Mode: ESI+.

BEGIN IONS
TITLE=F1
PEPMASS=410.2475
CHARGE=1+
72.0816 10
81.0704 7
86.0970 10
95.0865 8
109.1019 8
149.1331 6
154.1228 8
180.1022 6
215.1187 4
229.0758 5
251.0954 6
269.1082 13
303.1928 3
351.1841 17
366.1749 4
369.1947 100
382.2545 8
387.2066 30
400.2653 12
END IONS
Fragments with one fitting formula: 154.1228 C9H16NO+, 149.1331 C11H17+, 109.1019 C8H13+, 86.0970 C5H12N+, 81.0704 C6H9+, 72.0816 C4H10N+. Elutes at 12.1 min.

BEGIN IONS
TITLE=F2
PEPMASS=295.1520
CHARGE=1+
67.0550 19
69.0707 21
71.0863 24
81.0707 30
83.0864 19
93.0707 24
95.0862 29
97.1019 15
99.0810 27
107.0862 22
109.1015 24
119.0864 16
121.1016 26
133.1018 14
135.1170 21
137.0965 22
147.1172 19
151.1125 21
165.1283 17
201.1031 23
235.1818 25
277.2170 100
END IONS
Ion formula probably C14H24NaO5+. Elutes at 12.1 min.
Peak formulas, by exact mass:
165.1283 C11H17O+
151.1125 C10H15O+
147.1172 C11H15+
137.0965 C9H13O+
135.1170 C10H15+
133.1018 C10H13+
121.1016 C9H13+
119.0864 C9H11+
109.1015 C8H13+
107.0862 C8H11+
99.0810 C6H11O+
97.1019 C7H13+
95.0862 C7H11+
93.0707 C7H9+
83.0864 C6H11+
81.0707 C6H9+
71.0863 C5H11+
69.0707 C5H9+
67.0550 C5H7+

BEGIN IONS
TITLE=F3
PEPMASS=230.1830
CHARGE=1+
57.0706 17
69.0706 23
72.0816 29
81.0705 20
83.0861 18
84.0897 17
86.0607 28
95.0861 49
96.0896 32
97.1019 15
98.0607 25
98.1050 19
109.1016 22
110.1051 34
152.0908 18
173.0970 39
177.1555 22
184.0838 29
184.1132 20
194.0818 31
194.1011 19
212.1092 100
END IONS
No annotation. Elutes at 12.3 min.

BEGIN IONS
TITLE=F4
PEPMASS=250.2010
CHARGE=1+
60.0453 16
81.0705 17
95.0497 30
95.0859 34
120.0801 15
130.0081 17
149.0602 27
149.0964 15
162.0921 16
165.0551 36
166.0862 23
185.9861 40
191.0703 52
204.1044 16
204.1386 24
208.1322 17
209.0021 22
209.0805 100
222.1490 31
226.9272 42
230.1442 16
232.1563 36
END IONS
No confident match or formula. Elutes at 12.2 min.

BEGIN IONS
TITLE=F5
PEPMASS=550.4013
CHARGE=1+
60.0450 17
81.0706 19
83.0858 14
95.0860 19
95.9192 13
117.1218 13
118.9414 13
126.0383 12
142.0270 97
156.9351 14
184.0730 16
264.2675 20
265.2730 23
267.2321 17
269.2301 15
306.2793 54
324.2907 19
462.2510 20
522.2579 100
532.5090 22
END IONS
Fragments with one fitting formula: 95.0860 C7H11+, 83.0858 C6H11+, 81.0706 C6H9+, 60.0450 C2H6NO+. Elutes at 12.3 min.

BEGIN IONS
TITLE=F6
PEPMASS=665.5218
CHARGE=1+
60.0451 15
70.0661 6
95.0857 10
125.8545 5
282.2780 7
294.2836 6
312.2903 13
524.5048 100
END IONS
Neutral losses: C2H8NO4P to 524.5048. Fragments with one fitting formula: 95.0857 C7H11+, 60.0451 C2H6NO+. Tentative formulas, best first: C35H74N2O7P+ (68% of fragment height). Elutes at 12.2 min.

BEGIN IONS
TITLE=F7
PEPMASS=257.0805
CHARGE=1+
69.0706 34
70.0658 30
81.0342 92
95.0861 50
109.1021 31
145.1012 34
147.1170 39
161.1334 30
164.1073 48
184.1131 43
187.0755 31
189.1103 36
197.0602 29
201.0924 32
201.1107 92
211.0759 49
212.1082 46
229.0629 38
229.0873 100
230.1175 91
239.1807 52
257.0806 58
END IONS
Neutral losses: CO to 229.0873, CH2O2 to 211.0759, C2H4O2 to 197.0602. Fragments with one fitting formula: 95.0861 C7H11+, 81.0342 C5H5O+, 70.0658 C4H8N+, 69.0706 C5H9+. Commonly read as 70.0658 (proline immonium), though other structures fit. Elutes at 12.2 min.

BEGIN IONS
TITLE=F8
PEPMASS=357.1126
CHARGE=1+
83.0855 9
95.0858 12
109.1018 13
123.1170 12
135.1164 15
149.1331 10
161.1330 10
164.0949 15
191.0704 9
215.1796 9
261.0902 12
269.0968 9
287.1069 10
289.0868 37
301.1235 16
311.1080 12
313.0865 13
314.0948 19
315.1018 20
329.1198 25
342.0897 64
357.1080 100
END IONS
Neutral losses: CO to 329.1198, CH2O2 to 311.1080. Fragments with one fitting formula: 161.1330 C12H17+, 149.1331 C11H17+, 123.1170 C9H15+, 109.1018 C8H13+, 95.0858 C7H11+, 83.0855 C6H11+. Elutes at 12.1 min.

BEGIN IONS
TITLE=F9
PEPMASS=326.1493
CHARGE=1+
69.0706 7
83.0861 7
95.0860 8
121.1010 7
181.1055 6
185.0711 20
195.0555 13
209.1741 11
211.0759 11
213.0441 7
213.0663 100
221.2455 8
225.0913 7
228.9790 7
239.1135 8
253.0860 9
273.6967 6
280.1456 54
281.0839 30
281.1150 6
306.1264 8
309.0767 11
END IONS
Neutral losses: CH2O2 to 280.1456. Tentative formulas, best first: C18H20N3O3+ (58% of fragment height). Top candidate: [M+H]+ of C18H19N3O3. Assuming C18H20N3O3+: main product ions: 280.1456 C17H18N3O+, 225.0913 C15H13O2+, 213.0663 C12H9N2O2+, 211.0759 C14H11O2+, 195.0555 C12H7N2O+, 185.0711 C11H9N2O+, 121.1010 C9H13+, 95.0860 C7H11+, 83.0861 C6H11+, 69.0706 C5H9+. Elutes at 12.1 min.

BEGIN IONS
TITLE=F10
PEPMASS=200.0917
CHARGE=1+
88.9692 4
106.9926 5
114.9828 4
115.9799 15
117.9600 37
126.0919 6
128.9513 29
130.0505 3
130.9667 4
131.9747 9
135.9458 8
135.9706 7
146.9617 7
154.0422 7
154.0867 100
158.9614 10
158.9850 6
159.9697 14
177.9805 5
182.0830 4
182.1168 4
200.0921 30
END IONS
Ion formula probably C9H14NO4+. This spectrum alone may not be enough to confirm it. Elutes at 12.3 min.
Peak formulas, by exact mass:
200.0921 precursor
154.0867 C8H12NO2+ (CH2O2 lost)
126.0919 C7H12NO+ (C2H2O3 lost)

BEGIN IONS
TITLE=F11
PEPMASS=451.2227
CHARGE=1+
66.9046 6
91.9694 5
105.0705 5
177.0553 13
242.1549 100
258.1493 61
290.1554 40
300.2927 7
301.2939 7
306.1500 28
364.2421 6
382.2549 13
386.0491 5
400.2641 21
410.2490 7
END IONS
Tentative formulas, best first: C26H31N2O5+ (58% of fragment height). Top candidate: [M+H]+ of C26H30N2O5. Assuming C26H31N2O5+: peaks explained: 306.1500 C20H20NO2+, 290.1554 C20H20NO+, 258.1493 C16H20NO2+, 242.1549 C16H20NO+, 177.0553 C10H9O3+, 105.0705 C8H9+. Elutes at 12.2 min.

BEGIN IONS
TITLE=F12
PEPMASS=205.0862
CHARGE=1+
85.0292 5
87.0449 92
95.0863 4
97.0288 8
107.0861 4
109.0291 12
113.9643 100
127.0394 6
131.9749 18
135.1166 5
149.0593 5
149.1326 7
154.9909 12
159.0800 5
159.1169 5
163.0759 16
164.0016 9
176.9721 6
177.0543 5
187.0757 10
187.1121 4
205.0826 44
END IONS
Ion formula probably C12H13O3+. Elutes at 12.2 min.

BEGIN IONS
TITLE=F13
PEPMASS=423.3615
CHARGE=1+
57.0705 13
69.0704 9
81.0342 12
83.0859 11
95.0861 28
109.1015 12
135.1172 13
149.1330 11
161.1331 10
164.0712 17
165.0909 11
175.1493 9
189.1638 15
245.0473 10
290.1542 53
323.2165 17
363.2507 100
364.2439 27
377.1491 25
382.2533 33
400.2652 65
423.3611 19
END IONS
Fragments with one fitting formula: 161.1331 C12H17+, 149.1330 C11H17+, 135.1172 C10H15+, 109.1015 C8H13+, 95.0861 C7H11+, 83.0859 C6H11+, 81.0342 C5H5O+, 69.0704 C5H9+, 57.0705 C4H9+. Elutes at 12.2 min.

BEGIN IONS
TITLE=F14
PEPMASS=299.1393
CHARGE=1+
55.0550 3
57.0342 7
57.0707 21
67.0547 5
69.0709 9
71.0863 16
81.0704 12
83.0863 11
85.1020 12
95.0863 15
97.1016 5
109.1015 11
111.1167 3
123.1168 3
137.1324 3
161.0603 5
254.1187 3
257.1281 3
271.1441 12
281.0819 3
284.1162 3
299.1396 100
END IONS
Neutral losses: CH3NO to 254.1187. Fragments with one fitting formula: 123.1168 C9H15+, 109.1015 C8H13+, 97.1016 C7H13+, 95.0863 C7H11+, 85.1020 C6H13+, 83.0863 C6H11+, 81.0704 C6H9+, 71.0863 C5H11+, 67.0547 C5H7+, 57.0342 C3H5O+. Elutes at 12.3 min.

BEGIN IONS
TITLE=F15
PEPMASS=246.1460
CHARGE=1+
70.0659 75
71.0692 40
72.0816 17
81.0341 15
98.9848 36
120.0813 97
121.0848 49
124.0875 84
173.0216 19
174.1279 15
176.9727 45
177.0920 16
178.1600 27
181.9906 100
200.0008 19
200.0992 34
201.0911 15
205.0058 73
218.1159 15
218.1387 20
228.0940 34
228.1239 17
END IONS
Neutral losses: C2H4 to 218.1159. Fragments with one fitting formula: 174.1279 C12H16N+, 124.0875 C6H10N3+, 120.0813 C8H10N+, 81.0341 C5H5O+, 72.0816 C4H10N+, 70.0659 C4H8N+. Commonly read as 120.0813 (phenylalanine immonium), 70.0659 (proline immonium), though other structures fit. Elutes at 12.2 min.

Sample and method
Source given for the study: cereal vinegar sediment (food)
Acquired on: Q Exactive HF-X
Material: cereal vinegar sediment
Extract: 80% methanol
Method: positive mode, HSS T3, Q Exactive HF-X
Study: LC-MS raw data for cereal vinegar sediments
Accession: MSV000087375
